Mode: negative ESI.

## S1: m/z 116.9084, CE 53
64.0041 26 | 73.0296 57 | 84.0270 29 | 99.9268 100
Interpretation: Reads as inorganic or metal-containing ion. This scan alone may not settle the call. Estimated probability 0.78. The spectrum may be mixed. Eluted at 5.7 min.

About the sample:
Organism: Rattus norvegicus
Acquired on: Thermo Q Exactive Orbitrap
Study design: Untargeted serum metabolomics of rats tested the effect of chronic social isolation, a depression model, and of chronic fluoxetine treatment. Group-housed control and isolated rats received fluoxetine or saline vehicle for 3 weeks.
Run details: health: control (group housed); dose: 15 mg/kg/day; material: serum; time: 3 weeks treatment; treatment: fluoxetine
Study: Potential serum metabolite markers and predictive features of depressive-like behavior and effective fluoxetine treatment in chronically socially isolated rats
